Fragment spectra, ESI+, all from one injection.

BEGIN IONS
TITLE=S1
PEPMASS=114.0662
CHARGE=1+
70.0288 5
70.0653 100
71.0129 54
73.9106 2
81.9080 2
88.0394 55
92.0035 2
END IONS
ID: Ion C4H8N3O+, likely [M+H]+ of C4H7N3O; structure open. It comes off at 31.1 min. Energy setting: 53.

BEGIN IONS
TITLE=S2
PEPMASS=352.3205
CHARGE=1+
67.0542 44 C5H7+
72.0808 100 C4H10N+
73.0842 26
82.8713 19
90.0913 26 C4H12NO+
92.0030 70
160.1747 20
END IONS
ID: Tentatively 2-(dimethylamino)ethyl (9Z,12Z)-octadeca-9,12-dienoate, CCCCCC=CCC=CCCCCCCCC(=O)OCCN(C)C or a related isomer (C22H41NO2, [M+H]+). This scan alone may not settle the call. Estimated probability 0.51. It comes off at 31.4 min. Energy setting: 53.
Candidates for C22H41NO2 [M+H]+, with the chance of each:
- 2-(dimethylamino)ethyl (9Z,12Z)-octadeca-9,12-dienoate, CCCCCC=CCC=CCCCCCCCC(=O)OCCN(C)C (0.51)
- N-(1-hydroxybutan-2-yl)octadeca-9,12-dienamide, CCCCCC=CCC=CCCCCCCCC(=O)NC(CC)CO (0.04)
- not listed (0.45)

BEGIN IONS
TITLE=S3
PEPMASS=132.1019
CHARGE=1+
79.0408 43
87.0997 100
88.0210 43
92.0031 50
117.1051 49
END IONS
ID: The ion is C6H14NO2+. Much of the strong signal is not assigned to this ion. It comes off at 32.8 min. Energy setting: 53.

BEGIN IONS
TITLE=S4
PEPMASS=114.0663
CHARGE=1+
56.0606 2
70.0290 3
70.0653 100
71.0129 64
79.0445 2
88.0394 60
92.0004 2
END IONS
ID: Ion C4H8N3O+, likely [M+H]+ of C4H7N3O; structure open. Much of the strong signal is not assigned to this ion. It comes off at 31.8 min. Energy setting: 53.

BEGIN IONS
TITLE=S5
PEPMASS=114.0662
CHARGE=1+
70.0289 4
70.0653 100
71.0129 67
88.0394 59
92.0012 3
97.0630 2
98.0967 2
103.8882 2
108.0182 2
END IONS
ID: Ion C4H8N3O+, likely [M+H]+ of C4H7N3O; structure open. It comes off at 32.2 min. Energy setting: 53.

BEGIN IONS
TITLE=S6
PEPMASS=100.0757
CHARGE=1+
58.0656 5 C3H8N+ (C2H2O lost)
61.0400 100
64.0864 4
70.0652 5 C4H8N+ (CH2O lost)
72.0446 26 C3H6NO+ (C2H4 lost)
86.0601 4
87.0680 80
END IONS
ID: The ion is C5H10NO+. Estimated probability 0.90. It comes off at 31.6 min. Energy setting: 53.

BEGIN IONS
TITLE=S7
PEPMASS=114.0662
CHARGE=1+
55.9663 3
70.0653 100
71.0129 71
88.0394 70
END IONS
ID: Ion C4H8N3O+, likely [M+H]+ of C4H7N3O; structure open. It comes off at 32.9 min. Energy setting: 53.

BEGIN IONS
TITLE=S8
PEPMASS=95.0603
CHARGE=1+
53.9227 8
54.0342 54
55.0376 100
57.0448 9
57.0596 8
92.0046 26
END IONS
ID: The ion is C5H7N2+. Much of the strong signal is not assigned to this ion. It comes off at 32.8 min. Energy setting: 53.

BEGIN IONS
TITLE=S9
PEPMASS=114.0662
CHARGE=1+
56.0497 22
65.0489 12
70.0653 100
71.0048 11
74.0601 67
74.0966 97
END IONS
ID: Best ion formula, uncertain: C4H8N3O+. This scan alone may not settle the call. It comes off at 32.8 min. Energy setting: 53.

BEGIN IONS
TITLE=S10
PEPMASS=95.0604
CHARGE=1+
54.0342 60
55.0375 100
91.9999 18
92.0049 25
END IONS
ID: The ion is C5H7N2+. Much of the strong signal is not assigned to this ion. It comes off at 31.7 min. Energy setting: 53.

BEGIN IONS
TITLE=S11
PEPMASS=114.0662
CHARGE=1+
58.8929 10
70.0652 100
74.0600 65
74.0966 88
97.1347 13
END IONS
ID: Ion C4H8N3O+, likely [M+H]+ of C4H7N3O; structure open. It comes off at 31.3 min. Energy setting: 53.

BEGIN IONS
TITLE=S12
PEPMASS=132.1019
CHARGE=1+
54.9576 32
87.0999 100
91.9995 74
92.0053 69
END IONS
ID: The ion is C6H14NO2+. Much of the strong signal is not assigned to this ion. It comes off at 31.3 min. Energy setting: 53.

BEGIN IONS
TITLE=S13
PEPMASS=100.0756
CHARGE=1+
53.0028 5 C3HO+ (C2H9N lost)
56.0498 6 C3H6N+ (C2H4O lost)
57.0448 3
58.0655 9 C3H8N+ (C2H2O lost)
61.0400 100
70.0653 5 C4H8N+ (CH2O lost)
71.8864 4
72.0444 30 C3H6NO+ (C2H4 lost)
87.0680 77
END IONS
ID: The ion is C5H10NO+. Estimated probability 0.90. It comes off at 31.2 min. Energy setting: 53.

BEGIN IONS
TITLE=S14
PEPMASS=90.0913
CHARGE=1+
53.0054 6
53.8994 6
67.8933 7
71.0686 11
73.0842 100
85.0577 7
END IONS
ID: Best ion formula, uncertain: C4H12NO+. This scan alone may not settle the call. Much of the strong signal is not assigned to this ion. It comes off at 32.3 min. Energy setting: 53.

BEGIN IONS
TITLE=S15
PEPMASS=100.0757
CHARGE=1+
53.0024 3
58.0654 11 C3H8N+ (C2H2O lost)
60.0446 4 C2H6NO+ (C3H4 lost)
61.0400 100
61.0844 3
70.0652 4
72.0444 27 C3H6NO+ (C2H4 lost)
75.9412 3
87.0680 67
END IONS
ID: The ion is C5H10NO+. Estimated probability 0.90. It comes off at 32.4 min. Energy setting: 53.

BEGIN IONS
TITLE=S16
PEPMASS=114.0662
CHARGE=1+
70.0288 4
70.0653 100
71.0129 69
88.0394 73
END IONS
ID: Ion C4H8N3O+, likely [M+H]+ of C4H7N3O; structure open. It comes off at 32.6 min. Energy setting: 53.

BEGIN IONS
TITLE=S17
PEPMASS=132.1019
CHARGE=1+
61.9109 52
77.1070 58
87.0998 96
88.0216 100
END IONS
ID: The ion is C6H14NO2+. Much of the strong signal is not assigned to this ion. It comes off at 32.5 min. Energy setting: 53.

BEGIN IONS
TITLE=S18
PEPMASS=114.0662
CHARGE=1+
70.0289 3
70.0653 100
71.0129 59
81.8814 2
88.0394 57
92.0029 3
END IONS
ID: Ion C4H8N3O+, likely [M+H]+ of C4H7N3O; structure open. Much of the strong signal is not assigned to this ion. It comes off at 31.4 min. Energy setting: 53.

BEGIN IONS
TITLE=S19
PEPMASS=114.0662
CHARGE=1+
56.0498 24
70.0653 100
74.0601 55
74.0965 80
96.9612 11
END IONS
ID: The ion is C4H8N3O+. This scan alone may not settle the call. It comes off at 32.0 min. Energy setting: 53.

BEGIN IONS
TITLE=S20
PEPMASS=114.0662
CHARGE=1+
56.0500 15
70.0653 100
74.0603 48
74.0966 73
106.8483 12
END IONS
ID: The ion is C4H8N3O+. This scan alone may not settle the call. It comes off at 32.4 min. Energy setting: 53.

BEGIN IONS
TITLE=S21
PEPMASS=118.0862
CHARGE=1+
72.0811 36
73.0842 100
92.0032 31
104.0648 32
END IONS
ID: The ion is C5H12NO2+. Much of the strong signal is not assigned to this ion. It comes off at 32.1 min. Energy setting: 53.

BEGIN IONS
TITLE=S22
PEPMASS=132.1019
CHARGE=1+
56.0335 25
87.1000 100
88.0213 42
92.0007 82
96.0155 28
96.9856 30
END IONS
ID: The ion is C6H14NO2+. Much of the strong signal is not assigned to this ion. It comes off at 32.1 min. Energy setting: 53.

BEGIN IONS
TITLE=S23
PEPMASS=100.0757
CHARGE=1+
53.0024 6 C3HO+ (C2H9N lost)
56.0497 5 C3H6N+ (C2H4O lost)
58.0654 12 C3H8N+ (C2H2O lost)
60.0447 4
61.0399 100
70.0652 6 C4H8N+ (CH2O lost)
72.0444 24 C3H6NO+ (C2H4 lost)
87.0679 91
END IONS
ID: The ion is C5H10NO+. Estimated probability 0.90. It comes off at 32.7 min. Energy setting: 53.

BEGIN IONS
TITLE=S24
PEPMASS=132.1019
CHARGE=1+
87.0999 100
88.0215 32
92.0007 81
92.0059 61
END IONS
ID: The ion is C6H14NO2+. Much of the strong signal is not assigned to this ion. It comes off at 31.0 min. Energy setting: 53.

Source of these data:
Organism: Mus musculus
MS platform: Thermo Q Exactive Orbitrap
Preparation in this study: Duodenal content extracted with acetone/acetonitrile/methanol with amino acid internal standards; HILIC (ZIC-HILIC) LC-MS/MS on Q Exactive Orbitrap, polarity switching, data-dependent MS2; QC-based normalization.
Treatment: intracerebroventricular leptin
Material: duodenum intestinal content
Time: 4 h after injection
Dose: 3 µg per mouse
Sample: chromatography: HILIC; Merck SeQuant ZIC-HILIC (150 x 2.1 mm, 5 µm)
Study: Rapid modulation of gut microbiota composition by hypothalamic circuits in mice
